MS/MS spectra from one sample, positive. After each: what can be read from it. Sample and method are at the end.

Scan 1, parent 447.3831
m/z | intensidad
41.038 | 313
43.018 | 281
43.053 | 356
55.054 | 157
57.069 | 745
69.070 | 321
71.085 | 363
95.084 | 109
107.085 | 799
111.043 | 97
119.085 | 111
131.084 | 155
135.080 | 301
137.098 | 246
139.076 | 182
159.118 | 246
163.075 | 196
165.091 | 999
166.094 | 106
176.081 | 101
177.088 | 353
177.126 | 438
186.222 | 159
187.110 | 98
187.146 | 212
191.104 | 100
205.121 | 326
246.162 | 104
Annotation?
[M+H]+ of C29H50O3; a weak lead is Tocopherylquinone, CC1=C(C)C(=O)C(CCC(C)(O)CCCC(C)CCCC(C)CCCC(C)C)=C(C)C1=O or something close to it. Confidence 0.53. RT = 7.7 min.
Fragment ions: 41.038 C3H5+; 43.018 C2H3O+; 43.053 C3H7+; 55.054 C4H7+; 57.069 C4H9+; 69.070 C5H9+; 71.085 C5H11+; 107.085 C8H11+; 111.043 C6H7O2+; 119.085 C9H11+; 131.084 C10H11+; 135.080 C9H11O+; 163.075 C10H11O2+; 165.091 C10H13O2+; 177.126 C12H17O+; 205.121 C13H17O2+
Structure candidates for C29H50O3 [M+H]+, most likely first: Tocopherylquinone, CC1=C(C)C(=O)C(CCC(C)(O)CCCC(C)CCCC(C)CCCC(C)C)=C(C)C1=O 0.53; 13-hydroxy-alpha-tocopherol, Cc1c(C)c2c(c(C)c1O)CCC(C)(CCCC(C)CCCC(C)CCCC(C)CO)O2 0.07; Cc1c(C)c2c(c(C)c1O)CCC(C)(CCCC(C)CCCC(C)CCCC(C)(C)O)O2 0.05; Cc1c(C)c2c(c(C)c1O)CCC(C)(CCCC(C)CCCC(C)CCC(O)C(C)C)O2 0.05; Cc1c(C)c2c(c(C)c1O)CCC(C)(CCCC(C)CC(O)CC(C)CCCC(C)C)O2 0.03; not listed 0.27

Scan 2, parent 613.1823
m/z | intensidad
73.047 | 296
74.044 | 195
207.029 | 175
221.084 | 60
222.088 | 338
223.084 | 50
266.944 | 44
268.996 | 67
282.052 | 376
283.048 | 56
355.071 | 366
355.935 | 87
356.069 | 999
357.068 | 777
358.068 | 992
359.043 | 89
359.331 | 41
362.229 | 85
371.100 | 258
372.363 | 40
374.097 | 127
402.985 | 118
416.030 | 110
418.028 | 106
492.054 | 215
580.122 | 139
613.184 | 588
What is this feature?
Likely siloxane background ion. A better scan would help confirm this. Confidence 0.93. RT = 8.8 min

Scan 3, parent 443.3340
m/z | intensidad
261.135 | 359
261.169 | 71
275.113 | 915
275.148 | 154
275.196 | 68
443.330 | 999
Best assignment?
Tentative composition C23H48NaO6+. A better scan would help confirm this. RT = 8.5 min

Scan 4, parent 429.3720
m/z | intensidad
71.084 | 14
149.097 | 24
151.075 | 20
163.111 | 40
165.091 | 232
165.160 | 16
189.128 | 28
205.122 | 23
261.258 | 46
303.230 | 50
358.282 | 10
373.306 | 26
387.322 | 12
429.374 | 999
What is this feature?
Composition C29H49O2+; not identified further. A better scan would help confirm this. Confidence 0.95. RT = 7.7 min.
Fragment ions: 71.084 C5H11+; 149.097 C10H13O+; 151.075 C9H11O2+; 163.111 C11H15O+; 165.091 C10H13O2+; 205.122 C13H17O2+; 261.258 C19H33+; 303.230 C20H31O2+; 429.374 C29H49O2+ (precursor)

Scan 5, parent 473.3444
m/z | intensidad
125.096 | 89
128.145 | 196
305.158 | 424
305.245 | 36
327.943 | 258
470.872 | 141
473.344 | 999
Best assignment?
Tentative composition C24H50NaO7+. A better scan would help confirm this. RT = 7.9 min

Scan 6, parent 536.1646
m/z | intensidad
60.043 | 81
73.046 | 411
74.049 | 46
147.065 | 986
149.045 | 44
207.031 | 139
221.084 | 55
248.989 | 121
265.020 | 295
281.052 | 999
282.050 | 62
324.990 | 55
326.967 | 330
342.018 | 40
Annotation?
Likely siloxane background ion. Confidence 0.95. RT = 7.7 min

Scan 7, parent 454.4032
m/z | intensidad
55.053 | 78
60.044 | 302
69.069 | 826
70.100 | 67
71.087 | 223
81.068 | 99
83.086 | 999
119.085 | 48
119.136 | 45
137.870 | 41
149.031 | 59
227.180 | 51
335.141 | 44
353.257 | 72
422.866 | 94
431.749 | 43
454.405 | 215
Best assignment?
Tentative composition C31H52NO+. A better scan would help confirm this. Confidence 0.81. RT = 8.1 min.
Fragment ions: 60.044 C2H6NO+; 69.069 C5H9+; 83.086 C6H11+; 119.085 C9H11+; 454.405 C31H52NO+ (precursor)

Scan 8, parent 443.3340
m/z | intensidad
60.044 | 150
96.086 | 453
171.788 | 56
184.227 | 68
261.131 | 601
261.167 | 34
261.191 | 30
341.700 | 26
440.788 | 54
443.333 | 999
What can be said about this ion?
Tentative composition C23H48NaO6+. A better scan would help confirm this. RT = 8.9 min

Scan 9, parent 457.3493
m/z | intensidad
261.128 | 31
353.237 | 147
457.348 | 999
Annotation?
Tentative composition C24H50NaO6+. A better scan would help confirm this. RT = 7.8 min

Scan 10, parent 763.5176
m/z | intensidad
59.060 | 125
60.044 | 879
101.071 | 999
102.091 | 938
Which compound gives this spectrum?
Small ions: 102.091 C5H12NO+, 101.071 C4H9N2O+, 60.044 C2H6NO+, 59.060 C2H7N2+. Formula: undetermined. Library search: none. RT = 8.7 min

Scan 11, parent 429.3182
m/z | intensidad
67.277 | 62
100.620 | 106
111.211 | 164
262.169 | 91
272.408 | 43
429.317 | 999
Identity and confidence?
Tentative composition C22H46NaO6+. A better scan would help confirm this. RT = 8.9 min

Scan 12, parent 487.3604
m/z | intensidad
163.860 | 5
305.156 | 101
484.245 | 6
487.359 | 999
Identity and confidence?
C25H52NaO7+; most likely C25H52O7 as [M+Na]+. No structure assigned. Confidence 0.75. RT = 8.0 min.
Fragment ions: 305.156 C12H26NaO7+; 487.359 C25H52NaO7+ (precursor)
Structure candidates for C25H52O7 [M+Na]+, most likely first: CCCCCCCCCCCCCOCCOCCOCCOCCOCCOCCO 0.47; CC(C)CCCCCCCCCCOCCOCCOCCOCCOCCOCCO 0.06; not listed 0.47

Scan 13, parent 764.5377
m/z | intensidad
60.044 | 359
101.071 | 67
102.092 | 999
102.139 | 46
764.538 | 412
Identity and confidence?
Small ions: 101.071 C4H9N2O+, 60.044 C2H6NO+. Formula: undetermined. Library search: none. RT = 8.8 min

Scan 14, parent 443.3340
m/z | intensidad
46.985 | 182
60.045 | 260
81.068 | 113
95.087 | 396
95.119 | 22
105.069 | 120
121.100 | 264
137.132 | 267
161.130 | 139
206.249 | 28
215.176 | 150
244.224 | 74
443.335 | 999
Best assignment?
Tentative composition C23H48NaO6+. A better scan would help confirm this. Confidence 0.76. RT = 7.9 min.
Fragment ions: 105.069 C8H9+; 121.100 C9H13+; 137.132 C10H17+; 443.335 C23H48NaO6+ (precursor)
Structure candidates for C23H48O6 [M+Na]+, most likely first: 2-[2-[2-[2-(2-tridecoxyethoxy)ethoxy]ethoxy]ethoxy]ethanol, CCCCCCCCCCCCCOCCOCCOCCOCCOCCO 0.19; CC(C)CCCCCCCCCCOCCOCCOCCOCCOCCO 0.03; not listed 0.78

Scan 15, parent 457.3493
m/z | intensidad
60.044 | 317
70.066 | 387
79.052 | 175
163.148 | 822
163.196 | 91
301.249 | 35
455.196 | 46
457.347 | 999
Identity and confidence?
Small ions: 163.148 C12H19+, 60.044 C2H6NO+. Formula: undetermined. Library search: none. RT = 8.5 min

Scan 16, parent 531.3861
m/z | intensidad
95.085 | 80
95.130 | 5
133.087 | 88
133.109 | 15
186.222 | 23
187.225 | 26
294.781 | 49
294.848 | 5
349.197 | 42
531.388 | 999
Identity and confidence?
Tentative composition C27H56NaO8+. This ion alone may not settle the call. RT = 7.8 min

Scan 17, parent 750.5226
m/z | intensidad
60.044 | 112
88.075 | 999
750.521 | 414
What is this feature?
Small ions: 88.075 C4H10NO+, 60.044 C2H6NO+. Formula: undetermined. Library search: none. RT = 8.7 min

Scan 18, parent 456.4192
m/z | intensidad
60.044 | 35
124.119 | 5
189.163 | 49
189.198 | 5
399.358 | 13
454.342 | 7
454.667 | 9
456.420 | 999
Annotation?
Tentative composition C31H54NO+. Confidence 0.71. RT = 8.4 min.
Fragment ions: 60.044 C2H6NO+; 189.163 C14H21+; 456.420 C31H54NO+ (precursor)
Structure candidates for C31H53NO [M+H]+, most likely first: C=C(C)C1CCC2(CCN)CCC3(C)C(CCC4C5(C)CCC(O)C(C)(C)C5CCC43C)C12 0.17; C=C(C)C1CCC2(CNC)CCC3(C)C(CCC4C5(C)CCC(O)C(C)(C)C5CCC43C)C12 0.09; C=C(C)C1CCC2(COC)CCC3(C)C(CCC4C5(C)CCCNC(C)(C)C5CCC43C)C12 0.06; CNC1CCC2(C)C(CCC3(C)C2CCC2C4C5OCC4(CCC5(C)C)CCC23C)C1(C)C 0.05; C=C(C)C1CCC2(CC)CCC3(C)C(CCC4C5(C)CCC(N)C(C)(CO)C5CCC43C)C12 0.05; not listed 0.58

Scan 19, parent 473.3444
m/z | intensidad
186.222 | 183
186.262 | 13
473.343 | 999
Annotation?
Tentative composition C24H50NaO7+. A better scan would help confirm this. RT = 8.5 min

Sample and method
Organism or sample type: Thapsia garganica
Preparation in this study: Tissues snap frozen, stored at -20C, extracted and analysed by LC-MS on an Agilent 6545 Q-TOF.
Data set: Thapsia Chemical Defense
Tags: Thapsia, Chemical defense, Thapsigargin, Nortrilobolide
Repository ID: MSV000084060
